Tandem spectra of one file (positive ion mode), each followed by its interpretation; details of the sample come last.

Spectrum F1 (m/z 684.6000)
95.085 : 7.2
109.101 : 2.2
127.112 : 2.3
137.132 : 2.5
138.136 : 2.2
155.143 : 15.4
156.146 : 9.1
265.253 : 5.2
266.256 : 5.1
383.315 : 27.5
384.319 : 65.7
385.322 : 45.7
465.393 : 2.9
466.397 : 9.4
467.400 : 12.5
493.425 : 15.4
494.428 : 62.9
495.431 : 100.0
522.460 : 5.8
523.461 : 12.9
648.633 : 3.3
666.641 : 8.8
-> Small ions: 155.143 C10H19O+, 95.085 C7H11+. RT 24.5 min.

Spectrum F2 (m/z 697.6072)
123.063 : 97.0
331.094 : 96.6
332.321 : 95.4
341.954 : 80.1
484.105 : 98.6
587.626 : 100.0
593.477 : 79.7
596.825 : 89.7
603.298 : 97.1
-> The ion is C41H81N2O6+. This ion alone may not settle the call. RT 24.5 min.

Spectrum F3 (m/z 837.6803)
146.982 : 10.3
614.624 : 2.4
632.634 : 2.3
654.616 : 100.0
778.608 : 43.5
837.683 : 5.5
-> Likely the lipid SM 42:1;O2 (C47H95N2O6P, [M+Na]+). Confidence 0.83. RT 24.6 min.
Annotated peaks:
- 837.683 C47H95N2NaO6P+ precursor
- 778.608 C44H86NNaO6P+
- 146.982 C2H5NaO4P+

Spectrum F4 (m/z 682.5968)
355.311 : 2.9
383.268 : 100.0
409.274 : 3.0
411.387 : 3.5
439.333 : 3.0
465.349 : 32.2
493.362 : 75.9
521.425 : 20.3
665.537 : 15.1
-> The ion is C41H80NO6+. A better scan would help confirm this. Much of the strong signal is not assigned to this ion. RT 24.6 min.

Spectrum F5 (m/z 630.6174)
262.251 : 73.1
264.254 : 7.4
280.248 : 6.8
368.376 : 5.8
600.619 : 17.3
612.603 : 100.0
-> Ion formula probably C42H80NO2+. A better scan would help confirm this. RT 24.6 min.

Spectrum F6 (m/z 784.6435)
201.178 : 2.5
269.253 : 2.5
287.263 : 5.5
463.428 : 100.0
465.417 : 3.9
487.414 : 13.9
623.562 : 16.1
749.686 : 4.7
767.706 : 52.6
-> Ion formula probably C49H86NO6+. Confidence 0.76. RT 24.6 min.
Annotated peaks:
- 623.562 C39H75O5+
- 487.414 C32H55O3+
- 463.428 C34H55+

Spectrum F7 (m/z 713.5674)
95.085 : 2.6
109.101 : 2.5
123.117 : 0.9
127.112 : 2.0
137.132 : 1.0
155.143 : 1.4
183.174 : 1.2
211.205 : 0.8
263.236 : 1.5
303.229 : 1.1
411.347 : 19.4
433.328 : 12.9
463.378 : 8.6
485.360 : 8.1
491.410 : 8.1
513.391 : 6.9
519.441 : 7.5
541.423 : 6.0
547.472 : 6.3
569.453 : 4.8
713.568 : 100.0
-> Ion formula probably C43H78NaO6+. RT 24.6 min.
Annotated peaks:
- 713.568 C43H78NaO6+ precursor
- 569.453 C35H62NaO4+
- 547.472 C35H63O4+
- 541.423 C33H58NaO4+
- 519.441 C33H59O4+
- 513.391 C31H54NaO4+
- 491.410 C31H55O4+
- 485.360 C29H50NaO4+
- 463.378 C29H51O4+
- 433.328 C25H46NaO4+
- 411.347 C25H47O4+
- 303.229 C18H32NaO2+
- 263.236 C18H31O+
- 211.205 C14H27O+
- 183.174 C12H23O+
- 155.143 C10H19O+
- 137.132 C10H17+
- 127.112 C8H15O+
- 123.117 C9H15+
- 109.101 C8H13+
- 95.085 C7H11+

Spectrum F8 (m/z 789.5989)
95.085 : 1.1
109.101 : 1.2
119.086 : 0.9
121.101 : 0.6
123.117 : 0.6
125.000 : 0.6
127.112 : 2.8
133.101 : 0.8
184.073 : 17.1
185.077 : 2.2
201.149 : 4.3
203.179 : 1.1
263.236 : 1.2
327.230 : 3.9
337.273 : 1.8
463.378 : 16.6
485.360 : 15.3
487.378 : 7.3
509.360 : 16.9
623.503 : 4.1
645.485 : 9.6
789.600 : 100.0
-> Small ions: 127.112 C8H15O+, 119.086 C9H11+, 109.101 C8H13+, 95.085 C7H11+. RT 24.7 min.

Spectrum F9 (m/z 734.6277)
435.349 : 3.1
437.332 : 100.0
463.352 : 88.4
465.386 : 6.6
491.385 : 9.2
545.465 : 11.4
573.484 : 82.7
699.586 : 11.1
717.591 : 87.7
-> The ion is C45H84NO6+. A better scan would help confirm this. RT 24.7 min.

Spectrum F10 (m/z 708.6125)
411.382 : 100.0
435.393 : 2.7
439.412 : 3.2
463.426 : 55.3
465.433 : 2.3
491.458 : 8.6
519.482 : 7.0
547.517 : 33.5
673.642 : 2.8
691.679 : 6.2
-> Ion formula probably C43H82NO6+. RT 24.7 min.
Annotated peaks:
- 411.382 C26H51O3+

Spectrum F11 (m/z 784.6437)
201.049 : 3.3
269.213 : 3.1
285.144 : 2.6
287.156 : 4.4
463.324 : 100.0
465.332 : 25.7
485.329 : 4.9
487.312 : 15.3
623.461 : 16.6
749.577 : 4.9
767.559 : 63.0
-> The ion is C49H86NO6+. A better scan would help confirm this. Much of the strong signal is not assigned to this ion. RT 24.8 min.

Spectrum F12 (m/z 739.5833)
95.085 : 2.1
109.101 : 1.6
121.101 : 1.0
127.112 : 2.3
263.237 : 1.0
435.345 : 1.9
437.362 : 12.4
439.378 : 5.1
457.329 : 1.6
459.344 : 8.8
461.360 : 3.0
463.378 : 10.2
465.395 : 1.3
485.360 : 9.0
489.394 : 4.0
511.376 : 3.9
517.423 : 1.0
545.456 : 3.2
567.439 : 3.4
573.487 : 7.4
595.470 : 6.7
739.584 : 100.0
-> Ion formula probably C45H80NaO6+. RT 24.8 min.
Annotated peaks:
- 739.584 C45H80NaO6+ precursor
- 595.470 C37H64NaO4+
- 567.439 C35H60NaO4+
- 511.376 C31H52NaO4+
- 489.394 C31H53O4+
- 465.395 C29H53O4+
- 463.378 C29H51O4+
- 459.344 C27H48NaO4+
- 439.378 C27H51O4+
- 437.362 C27H49O4+
- 263.237 C18H31O+
- 127.112 C8H15O+
- 121.101 C9H13+
- 109.101 C8H13+
- 95.085 C7H11+

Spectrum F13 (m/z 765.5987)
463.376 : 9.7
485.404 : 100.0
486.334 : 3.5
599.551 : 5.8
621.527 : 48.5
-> The ion is C47H82NaO6+. A better scan would help confirm this. RT 24.8 min.

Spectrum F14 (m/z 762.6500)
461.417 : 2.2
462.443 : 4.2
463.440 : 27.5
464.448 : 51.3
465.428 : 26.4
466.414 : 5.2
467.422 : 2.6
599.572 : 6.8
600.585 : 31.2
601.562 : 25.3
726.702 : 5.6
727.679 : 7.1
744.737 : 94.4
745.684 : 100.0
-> Ion formula probably C47H86NO6+. What was isolated is the M+2 isotope of that ion. RT 24.8 min.

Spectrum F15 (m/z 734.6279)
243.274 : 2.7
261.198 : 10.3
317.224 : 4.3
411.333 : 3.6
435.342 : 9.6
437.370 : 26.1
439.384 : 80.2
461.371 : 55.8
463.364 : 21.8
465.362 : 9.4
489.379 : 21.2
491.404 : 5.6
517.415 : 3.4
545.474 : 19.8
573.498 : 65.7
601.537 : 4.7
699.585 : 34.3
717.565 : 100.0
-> Ion formula probably C45H84NO6+. RT 24.8 min.

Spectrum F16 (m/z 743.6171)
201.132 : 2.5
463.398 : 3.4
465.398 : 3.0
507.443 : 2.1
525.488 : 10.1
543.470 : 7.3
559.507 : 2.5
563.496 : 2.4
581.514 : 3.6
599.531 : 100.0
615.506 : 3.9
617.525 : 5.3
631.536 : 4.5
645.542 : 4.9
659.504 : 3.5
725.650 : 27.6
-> Ion formula probably C47H83O6+. A better scan would help confirm this. Much of the strong signal is not assigned to this ion. RT 24.9 min.

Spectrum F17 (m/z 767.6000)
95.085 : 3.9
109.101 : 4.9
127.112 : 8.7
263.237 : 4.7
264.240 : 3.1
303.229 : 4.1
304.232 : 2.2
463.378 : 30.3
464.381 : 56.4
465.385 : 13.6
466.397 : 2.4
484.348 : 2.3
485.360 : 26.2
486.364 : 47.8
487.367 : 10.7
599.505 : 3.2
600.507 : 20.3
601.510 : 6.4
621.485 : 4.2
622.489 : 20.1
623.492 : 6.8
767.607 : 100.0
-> Small ions: 127.112 C8H15O+, 109.101 C8H13+, 95.085 C7H11+. RT 24.9 min.

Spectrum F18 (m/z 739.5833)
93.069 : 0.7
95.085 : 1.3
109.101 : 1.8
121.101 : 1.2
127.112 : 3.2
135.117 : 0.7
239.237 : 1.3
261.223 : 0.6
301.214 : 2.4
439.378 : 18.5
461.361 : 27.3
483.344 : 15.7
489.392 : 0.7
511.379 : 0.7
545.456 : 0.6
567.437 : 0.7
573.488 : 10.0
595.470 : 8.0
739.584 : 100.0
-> Ion formula probably C45H80NaO6+. RT 24.9 min.
Annotated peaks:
- 739.584 C45H80NaO6+ precursor
- 595.470 C37H64NaO4+
- 483.344 C29H48NaO4+
- 439.378 C27H51O4+
- 301.214 C18H30NaO2+
- 239.237 C16H31O+
- 127.112 C8H15O+
- 121.101 C9H13+
- 109.101 C8H13+
- 95.085 C7H11+

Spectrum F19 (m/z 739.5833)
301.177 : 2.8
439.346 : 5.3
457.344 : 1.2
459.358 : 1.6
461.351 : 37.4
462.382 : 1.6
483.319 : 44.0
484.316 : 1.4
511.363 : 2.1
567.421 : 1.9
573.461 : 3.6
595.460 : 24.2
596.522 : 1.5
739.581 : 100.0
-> The ion is C45H80NaO6+. A better scan would help confirm this. Much of the strong signal is not assigned to this ion. RT 24.9 min.

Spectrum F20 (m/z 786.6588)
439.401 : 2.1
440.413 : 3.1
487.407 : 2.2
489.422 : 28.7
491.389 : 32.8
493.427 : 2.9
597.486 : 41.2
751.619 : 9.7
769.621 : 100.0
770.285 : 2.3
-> Ion formula probably C49H88NO6+. RT 25.0 min.

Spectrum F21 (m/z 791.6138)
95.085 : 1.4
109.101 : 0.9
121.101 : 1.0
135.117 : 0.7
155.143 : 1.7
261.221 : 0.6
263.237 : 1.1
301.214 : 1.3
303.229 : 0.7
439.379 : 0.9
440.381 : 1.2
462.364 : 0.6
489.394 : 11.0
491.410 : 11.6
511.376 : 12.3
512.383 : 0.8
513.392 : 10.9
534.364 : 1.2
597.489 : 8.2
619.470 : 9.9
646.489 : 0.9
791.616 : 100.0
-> Ion formula probably C49H84NaO6+. RT 25.0 min.
Annotated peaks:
- 791.616 C49H84NaO6+ precursor
- 619.470 C39H64NaO4+
- 597.489 C39H65O4+
- 491.410 C31H55O4+
- 489.394 C31H53O4+
- 439.379 C27H51O4+
- 303.229 C18H32NaO2+
- 263.237 C18H31O+
- 261.221 C18H29O+
- 155.143 C10H19O+
- 135.117 C10H15+
- 121.101 C9H13+
- 109.101 C8H13+
- 95.085 C7H11+

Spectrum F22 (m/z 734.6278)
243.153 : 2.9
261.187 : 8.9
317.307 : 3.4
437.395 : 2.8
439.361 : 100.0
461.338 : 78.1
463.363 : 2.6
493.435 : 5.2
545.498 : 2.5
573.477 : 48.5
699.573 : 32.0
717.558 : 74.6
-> The ion is C45H84NO6+. A better scan would help confirm this. Much of the strong signal is not assigned to this ion. RT 25.0 min.

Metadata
Sample origin: Homo sapiens
Mass spectrometer: LTQ Velos ETD
Clinical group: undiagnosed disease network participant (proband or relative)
Method: LC-MS/MS lipidomics positive mode
Material: blood plasma
Data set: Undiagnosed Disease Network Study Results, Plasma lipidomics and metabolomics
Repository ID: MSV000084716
